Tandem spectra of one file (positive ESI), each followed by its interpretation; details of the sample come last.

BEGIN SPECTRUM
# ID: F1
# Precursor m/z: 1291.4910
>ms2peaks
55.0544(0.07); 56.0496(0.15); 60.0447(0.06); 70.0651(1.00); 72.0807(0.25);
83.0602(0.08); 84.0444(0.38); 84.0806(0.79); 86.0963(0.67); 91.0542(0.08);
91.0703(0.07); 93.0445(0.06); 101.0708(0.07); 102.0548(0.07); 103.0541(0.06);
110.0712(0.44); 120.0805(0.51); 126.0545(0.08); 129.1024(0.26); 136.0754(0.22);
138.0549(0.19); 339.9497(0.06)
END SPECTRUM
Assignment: Small ions: 138.0549 C7H8NO2+, 136.0754 C8H10NO+, 129.1024 C6H13N2O+, 126.0545 C6H8NO2+, 120.0805 C8H10N+, 110.0712 C5H8N3+, 103.0541 C8H7+, 102.0548 C4H8NO2+, 101.0708 C4H9N2O+, 93.0445 C5H5N2+, 91.0542 C7H7+, 86.0963 C5H12N+, 84.0806 C5H10N+, 84.0444 C4H6NO+, 83.0602 C4H7N2+, 72.0807 C4H10N+, 70.0651 C4H8N+, 60.0447 C2H6NO+, 56.0496 C3H6N+, 55.0544 C4H7+. Commonly read as 136.0754 (tyrosine immonium), 120.0805 (phenylalanine immonium), 110.0712 (histidine immonium), though other structures fit. No formula scored well. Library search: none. Elutes at 319 s.

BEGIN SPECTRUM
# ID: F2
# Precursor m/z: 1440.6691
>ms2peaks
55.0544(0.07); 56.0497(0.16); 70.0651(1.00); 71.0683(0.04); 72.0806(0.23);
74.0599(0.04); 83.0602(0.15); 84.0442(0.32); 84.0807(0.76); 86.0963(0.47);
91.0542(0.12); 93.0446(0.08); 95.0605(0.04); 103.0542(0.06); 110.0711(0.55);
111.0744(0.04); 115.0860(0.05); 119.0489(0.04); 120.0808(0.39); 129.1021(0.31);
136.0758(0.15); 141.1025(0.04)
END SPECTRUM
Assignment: Small ions: 136.0758 C8H10NO+, 129.1021 C6H13N2O+, 120.0808 C8H10N+, 110.0711 C5H8N3+, 103.0542 C8H7+, 93.0446 C5H5N2+, 91.0542 C7H7+, 86.0963 C5H12N+, 84.0807 C5H10N+, 84.0442 C4H6NO+, 83.0602 C4H7N2+, 72.0806 C4H10N+, 70.0651 C4H8N+, 56.0497 C3H6N+, 55.0544 C4H7+. Commonly read as 136.0758 (tyrosine immonium), 120.0808 (phenylalanine immonium), 110.0711 (histidine immonium), though other structures fit. No formula scored well. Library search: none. Elutes at 314 s.

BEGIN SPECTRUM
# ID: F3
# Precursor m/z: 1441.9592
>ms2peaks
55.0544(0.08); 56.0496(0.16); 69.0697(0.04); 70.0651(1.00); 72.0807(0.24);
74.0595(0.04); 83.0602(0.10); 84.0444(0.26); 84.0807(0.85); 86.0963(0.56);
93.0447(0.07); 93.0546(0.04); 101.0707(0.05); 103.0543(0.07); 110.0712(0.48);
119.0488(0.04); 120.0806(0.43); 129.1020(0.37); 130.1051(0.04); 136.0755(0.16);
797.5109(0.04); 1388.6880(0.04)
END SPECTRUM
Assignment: Small ions: 136.0755 C8H10NO+, 129.1020 C6H13N2O+, 120.0806 C8H10N+, 110.0712 C5H8N3+, 103.0543 C8H7+, 93.0447 C5H5N2+, 86.0963 C5H12N+, 84.0807 C5H10N+, 84.0444 C4H6NO+, 83.0602 C4H7N2+, 72.0807 C4H10N+, 70.0651 C4H8N+, 56.0496 C3H6N+, 55.0544 C4H7+. Commonly read as 136.0755 (tyrosine immonium), 120.0806 (phenylalanine immonium), 110.0712 (histidine immonium), though other structures fit. No formula scored well. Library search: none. Elutes at 315 s.

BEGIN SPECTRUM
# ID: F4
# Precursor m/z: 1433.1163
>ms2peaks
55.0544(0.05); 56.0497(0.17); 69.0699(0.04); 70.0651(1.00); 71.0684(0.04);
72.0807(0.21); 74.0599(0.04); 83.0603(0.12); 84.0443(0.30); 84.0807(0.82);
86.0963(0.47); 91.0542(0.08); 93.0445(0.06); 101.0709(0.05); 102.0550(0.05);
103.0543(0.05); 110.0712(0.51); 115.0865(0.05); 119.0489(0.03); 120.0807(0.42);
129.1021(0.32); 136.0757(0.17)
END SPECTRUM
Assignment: Small ions: 136.0757 C8H10NO+, 129.1021 C6H13N2O+, 120.0807 C8H10N+, 115.0865 C5H11N2O+, 110.0712 C5H8N3+, 102.0550 C4H8NO2+, 101.0709 C4H9N2O+, 93.0445 C5H5N2+, 91.0542 C7H7+, 86.0963 C5H12N+, 84.0807 C5H10N+, 84.0443 C4H6NO+, 83.0603 C4H7N2+, 72.0807 C4H10N+, 70.0651 C4H8N+, 56.0497 C3H6N+, 55.0544 C4H7+. Commonly read as 136.0757 (tyrosine immonium), 120.0807 (phenylalanine immonium), 110.0712 (histidine immonium), though other structures fit. No formula scored well. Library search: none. Elutes at 321 s.

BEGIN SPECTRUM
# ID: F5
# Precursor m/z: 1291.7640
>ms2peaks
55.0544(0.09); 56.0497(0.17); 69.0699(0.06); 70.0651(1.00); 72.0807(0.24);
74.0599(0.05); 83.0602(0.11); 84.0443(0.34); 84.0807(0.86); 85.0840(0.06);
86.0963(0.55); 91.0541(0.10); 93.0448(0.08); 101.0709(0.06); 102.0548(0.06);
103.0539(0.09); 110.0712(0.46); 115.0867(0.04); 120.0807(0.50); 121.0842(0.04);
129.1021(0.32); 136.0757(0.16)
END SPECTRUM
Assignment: Small ions: 136.0757 C8H10NO+, 129.1021 C6H13N2O+, 120.0807 C8H10N+, 110.0712 C5H8N3+, 103.0539 C8H7+, 102.0548 C4H8NO2+, 101.0709 C4H9N2O+, 93.0448 C5H5N2+, 91.0541 C7H7+, 86.0963 C5H12N+, 84.0807 C5H10N+, 84.0443 C4H6NO+, 83.0602 C4H7N2+, 72.0807 C4H10N+, 70.0651 C4H8N+, 69.0699 C5H9+, 56.0497 C3H6N+, 55.0544 C4H7+. Commonly read as 136.0757 (tyrosine immonium), 120.0807 (phenylalanine immonium), 110.0712 (histidine immonium), though other structures fit. No formula scored well. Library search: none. Elutes at 318 s.

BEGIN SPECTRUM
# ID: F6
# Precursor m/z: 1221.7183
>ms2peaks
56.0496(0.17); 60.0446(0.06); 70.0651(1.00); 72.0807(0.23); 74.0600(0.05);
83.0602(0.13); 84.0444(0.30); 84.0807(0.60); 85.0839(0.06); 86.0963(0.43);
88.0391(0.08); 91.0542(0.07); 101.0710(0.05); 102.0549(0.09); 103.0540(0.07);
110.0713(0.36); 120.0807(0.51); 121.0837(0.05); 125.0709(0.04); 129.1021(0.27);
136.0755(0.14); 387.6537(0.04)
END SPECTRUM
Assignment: Small ions: 136.0755 C8H10NO+, 129.1021 C6H13N2O+, 120.0807 C8H10N+, 110.0713 C5H8N3+, 103.0540 C8H7+, 102.0549 C4H8NO2+, 101.0710 C4H9N2O+, 91.0542 C7H7+, 88.0391 C3H6NO2+, 86.0963 C5H12N+, 84.0807 C5H10N+, 84.0444 C4H6NO+, 83.0602 C4H7N2+, 72.0807 C4H10N+, 70.0651 C4H8N+, 60.0446 C2H6NO+, 56.0496 C3H6N+. Commonly read as 120.0807 (phenylalanine immonium), 110.0713 (histidine immonium), 86.0963 (leucine or isoleucine immonium), though other structures fit. No formula scored well. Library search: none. Elutes at 315 s.

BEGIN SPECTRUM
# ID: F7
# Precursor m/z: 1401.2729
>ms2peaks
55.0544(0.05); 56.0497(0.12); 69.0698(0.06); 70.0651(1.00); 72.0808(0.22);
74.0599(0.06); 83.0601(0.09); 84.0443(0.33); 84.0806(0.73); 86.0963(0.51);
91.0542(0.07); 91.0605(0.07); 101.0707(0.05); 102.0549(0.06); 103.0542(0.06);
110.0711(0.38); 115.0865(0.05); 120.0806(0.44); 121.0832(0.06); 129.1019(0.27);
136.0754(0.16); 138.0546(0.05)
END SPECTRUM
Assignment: Small ions: 138.0546 C7H8NO2+, 136.0754 C8H10NO+, 129.1019 C6H13N2O+, 120.0806 C8H10N+, 115.0865 C5H11N2O+, 110.0711 C5H8N3+, 103.0542 C8H7+, 102.0549 C4H8NO2+, 101.0707 C4H9N2O+, 91.0542 C7H7+, 86.0963 C5H12N+, 84.0806 C5H10N+, 84.0443 C4H6NO+, 83.0601 C4H7N2+, 74.0599 C3H8NO+, 72.0808 C4H10N+, 70.0651 C4H8N+, 69.0698 C5H9+, 56.0497 C3H6N+, 55.0544 C4H7+. Commonly read as 136.0754 (tyrosine immonium), 120.0806 (phenylalanine immonium), 110.0711 (histidine immonium), though other structures fit. No formula scored well. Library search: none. Elutes at 319 s.

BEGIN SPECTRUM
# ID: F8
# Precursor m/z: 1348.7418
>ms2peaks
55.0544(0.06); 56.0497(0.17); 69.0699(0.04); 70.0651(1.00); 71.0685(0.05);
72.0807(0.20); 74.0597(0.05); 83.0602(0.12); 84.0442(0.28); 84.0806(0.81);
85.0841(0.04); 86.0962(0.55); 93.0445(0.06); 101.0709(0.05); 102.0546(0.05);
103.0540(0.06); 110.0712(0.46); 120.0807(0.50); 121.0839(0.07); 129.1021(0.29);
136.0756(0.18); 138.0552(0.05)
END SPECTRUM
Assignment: Small ions: 136.0756 C8H10NO+, 129.1021 C6H13N2O+, 120.0807 C8H10N+, 110.0712 C5H8N3+, 103.0540 C8H7+, 93.0445 C5H5N2+, 86.0962 C5H12N+, 84.0806 C5H10N+, 84.0442 C4H6NO+, 83.0602 C4H7N2+, 74.0597 C3H8NO+, 72.0807 C4H10N+, 70.0651 C4H8N+, 56.0497 C3H6N+, 55.0544 C4H7+. Commonly read as 136.0756 (tyrosine immonium), 120.0807 (phenylalanine immonium), 110.0712 (histidine immonium), though other structures fit. No formula scored well. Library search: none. Elutes at 318 s.

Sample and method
Sample origin: Mus musculus
MS platform: Q Exactive
Preparation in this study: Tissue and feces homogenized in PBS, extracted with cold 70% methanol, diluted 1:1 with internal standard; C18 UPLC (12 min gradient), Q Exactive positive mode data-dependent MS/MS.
Material: blood serum
Extract: 70% methanol
Genotype: Baat knockout
Data set: BAAT knockout mouse metabolome
